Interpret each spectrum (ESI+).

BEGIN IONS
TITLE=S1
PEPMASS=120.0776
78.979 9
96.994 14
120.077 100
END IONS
Best ion formula, uncertain: C3H10N3O2+. This scan alone may not settle the call. tR 0.6 min.

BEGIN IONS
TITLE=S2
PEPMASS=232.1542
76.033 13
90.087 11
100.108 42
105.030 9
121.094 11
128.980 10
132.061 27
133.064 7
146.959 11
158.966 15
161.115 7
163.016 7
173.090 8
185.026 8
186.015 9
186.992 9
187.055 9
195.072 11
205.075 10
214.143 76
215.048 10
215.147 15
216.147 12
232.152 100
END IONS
Best ion formula, uncertain: C11H22NO4+. tR 0.6 min.

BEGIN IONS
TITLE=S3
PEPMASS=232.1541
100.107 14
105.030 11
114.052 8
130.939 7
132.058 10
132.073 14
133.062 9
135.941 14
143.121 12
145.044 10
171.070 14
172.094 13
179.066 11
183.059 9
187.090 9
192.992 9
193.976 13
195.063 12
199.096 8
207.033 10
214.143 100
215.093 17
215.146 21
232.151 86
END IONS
Mass differences fit H2O to 214.143. Tentative formulas, best first: C11H22NO4+ (score 0.25, explains 17%). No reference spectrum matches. tR 0.6 min.

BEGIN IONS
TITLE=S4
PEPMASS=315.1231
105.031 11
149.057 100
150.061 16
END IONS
Best ion formula, uncertain: C18H19O5+. This scan alone may not settle the call. Some main peaks are unassigned, so the spectrum may be mixed. tR 0.7 min.

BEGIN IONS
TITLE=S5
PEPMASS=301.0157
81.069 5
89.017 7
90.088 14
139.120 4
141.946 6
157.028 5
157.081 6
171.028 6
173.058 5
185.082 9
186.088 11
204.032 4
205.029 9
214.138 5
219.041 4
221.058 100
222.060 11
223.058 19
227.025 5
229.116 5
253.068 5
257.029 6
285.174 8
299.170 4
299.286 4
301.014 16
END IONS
Mass differences fit SO3 to 221.058. Tentative formulas, best first: C10H10ClN4O3S+ (score 0.08, explains 60%). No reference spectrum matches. tR 0.9 min.

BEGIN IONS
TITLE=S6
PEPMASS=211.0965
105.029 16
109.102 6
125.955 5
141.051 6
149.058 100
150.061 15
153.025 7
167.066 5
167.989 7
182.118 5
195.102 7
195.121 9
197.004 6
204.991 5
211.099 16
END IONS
Likely 2-(2-Hydroxyethoxy)ethyl benzoate, O=C(OCCOCCO)c1ccccc1 (C11H14O4, [M+H]+). Likely class: Benzene and substituted derivatives. This scan alone may not settle the call. Confidence 0.71. tR 0.9 min.
Ranked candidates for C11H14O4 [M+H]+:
0.71 2-(2-Hydroxyethoxy)ethyl benzoate, O=C(OCCOCCO)c1ccccc1
0.29 not listed
Fragment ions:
109.102 = C8H13+ (C3H2O4 lost)
149.058 = C9H9O2+ (C2H6O2 lost)

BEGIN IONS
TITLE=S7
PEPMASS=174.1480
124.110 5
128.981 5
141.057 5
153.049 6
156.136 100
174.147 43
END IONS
Best ion formula, uncertain: C9H20NO2+. tR 0.9 min.

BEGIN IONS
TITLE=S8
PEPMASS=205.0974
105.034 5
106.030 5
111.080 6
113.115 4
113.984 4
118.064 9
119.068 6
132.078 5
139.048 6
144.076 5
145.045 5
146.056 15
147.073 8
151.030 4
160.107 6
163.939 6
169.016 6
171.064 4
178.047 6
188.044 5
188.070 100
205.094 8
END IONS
Likely formula C11H12N2O2 ([M+H]+, ion C11H13N2O2+). Confidence 0.88. tR 1.3 min.
Ranked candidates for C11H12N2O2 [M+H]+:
0.33 Tryptophan, NC(Cc1c[nH]c2ccccc12)C(=O)O
0.04 2-(1H-indol-3-ylmethylamino)acetic acid, O=C(O)CNCc1c[nH]c2ccccc12
0.63 not listed
Fragment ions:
105.034 = C7H5O+ (C4H8N2O lost)
106.030 = C6H4NO+ (C5H9NO lost)
111.080 = C7H11O+ (C4H2N2O lost)
118.064 = C8H8N+ (C3H5NO2 lost)
188.070 = C11H10NO2+ (NH3 lost)

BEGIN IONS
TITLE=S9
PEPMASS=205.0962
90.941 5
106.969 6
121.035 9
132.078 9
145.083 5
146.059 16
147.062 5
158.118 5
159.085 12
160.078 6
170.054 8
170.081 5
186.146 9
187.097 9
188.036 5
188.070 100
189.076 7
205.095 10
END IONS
Likely formula C11H12N2O2 ([M+H]+, ion C11H13N2O2+). Confidence 0.85. tR 1.3 min.
Fragment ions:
146.059 = C9H8NO+ (C2H5NO lost)
188.070 = C11H10NO2+ (NH3 lost)
205.095 = C11H13N2O2+ (precursor)

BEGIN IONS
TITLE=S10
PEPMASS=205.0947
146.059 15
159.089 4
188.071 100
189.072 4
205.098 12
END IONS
Likely Tryptophan, NC(Cc1c[nH]c2ccccc12)C(=O)O (C11H12N2O2, [M+H]+). Likely class: Indoles and derivatives. Confidence 0.82. tR 1.3 min.
Ranked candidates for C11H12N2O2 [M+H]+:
0.82 Tryptophan, NC(Cc1c[nH]c2ccccc12)C(=O)O
0.18 not listed
Fragment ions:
146.059 = C9H8NO+ (C2H5NO lost)
188.071 = C11H10NO2+ (NH3 lost)
205.098 = C11H13N2O2+ (precursor)

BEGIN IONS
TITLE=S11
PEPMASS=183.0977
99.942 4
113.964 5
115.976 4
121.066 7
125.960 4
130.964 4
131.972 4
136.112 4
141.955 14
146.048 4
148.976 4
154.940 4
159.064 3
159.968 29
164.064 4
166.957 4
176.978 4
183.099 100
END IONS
Likely inorganic or metal-containing ion. This scan alone may not settle the call. Confidence 0.77. tR 1.4 min.

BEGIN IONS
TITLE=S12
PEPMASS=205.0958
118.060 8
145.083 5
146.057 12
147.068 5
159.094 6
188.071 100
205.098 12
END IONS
Likely Tryptophan, NC(Cc1c[nH]c2ccccc12)C(=O)O (C11H12N2O2, [M+H]+). This scan alone may not settle the call. Confidence 0.71. tR 1.4 min.
Ranked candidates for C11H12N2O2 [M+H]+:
0.71 Tryptophan, NC(Cc1c[nH]c2ccccc12)C(=O)O
0.29 not listed
Fragment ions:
188.071 = C11H10NO2+ (NH3 lost)
205.098 = C11H13N2O2+ (precursor)

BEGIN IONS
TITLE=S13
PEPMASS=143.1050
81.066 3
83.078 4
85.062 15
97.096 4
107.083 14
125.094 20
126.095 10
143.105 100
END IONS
Composition C8H15O2+; not identified further. This scan alone may not settle the call. tR 1.4 min.

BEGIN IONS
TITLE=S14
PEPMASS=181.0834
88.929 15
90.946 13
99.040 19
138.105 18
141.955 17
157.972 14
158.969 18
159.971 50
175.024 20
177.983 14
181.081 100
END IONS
Likely inorganic or metal-containing ion. This scan alone may not settle the call. Confidence 0.78. tR 1.6 min.

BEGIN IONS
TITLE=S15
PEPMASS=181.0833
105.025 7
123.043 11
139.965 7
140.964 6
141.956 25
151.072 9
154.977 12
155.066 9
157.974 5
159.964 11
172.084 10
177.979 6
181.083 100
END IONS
Likely inorganic or metal-containing ion. This scan alone may not settle the call. Confidence 0.77. tR 1.6 min.

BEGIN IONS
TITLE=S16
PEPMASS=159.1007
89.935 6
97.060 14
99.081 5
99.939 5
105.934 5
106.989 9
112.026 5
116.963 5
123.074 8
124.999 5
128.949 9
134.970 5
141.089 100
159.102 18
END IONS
Likely formula C8H14O3 ([M+H]+, ion C8H15O3+). This scan alone may not settle the call. Confidence 0.91. tR 1.7 min.
Fragment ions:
99.081 = C6H11O+ (C2H4O2 lost)
141.089 = C8H13O2+ (H2O lost)
159.102 = C8H15O3+ (precursor)

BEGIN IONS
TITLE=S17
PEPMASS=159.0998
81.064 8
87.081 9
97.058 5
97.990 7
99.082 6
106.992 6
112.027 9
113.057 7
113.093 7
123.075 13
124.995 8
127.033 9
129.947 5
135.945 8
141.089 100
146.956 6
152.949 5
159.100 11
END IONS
Likely formula C8H14O3 ([M+H]+, ion C8H15O3+). This scan alone may not settle the call. Confidence 0.77. tR 1.7 min.
Fragment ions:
87.081 = C5H11O+ (C3H4O2 lost)
99.082 = C6H11O+ (C2H4O2 lost)
141.089 = C8H13O2+ (H2O lost)
159.100 = C8H15O3+ (precursor)

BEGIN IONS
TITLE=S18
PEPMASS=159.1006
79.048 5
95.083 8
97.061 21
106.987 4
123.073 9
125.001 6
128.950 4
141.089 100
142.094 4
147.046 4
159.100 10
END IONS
Likely formula C8H14O3 ([M+H]+, ion C8H15O3+). This scan alone may not settle the call. Confidence 0.89. tR 1.7 min.
Fragment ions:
141.089 = C8H13O2+ (H2O lost)
159.100 = C8H15O3+ (precursor)

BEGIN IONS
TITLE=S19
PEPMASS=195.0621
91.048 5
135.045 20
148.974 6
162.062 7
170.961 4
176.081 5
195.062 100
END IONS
Best ion formula, uncertain: C8H12NaO4+. This scan alone may not settle the call. tR 1.9 min.

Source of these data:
Source: Homo sapiens
Acquired on: maXis
Run details: clinical group: healthy; material: skin
Study: DrugMetabolism
Keywords: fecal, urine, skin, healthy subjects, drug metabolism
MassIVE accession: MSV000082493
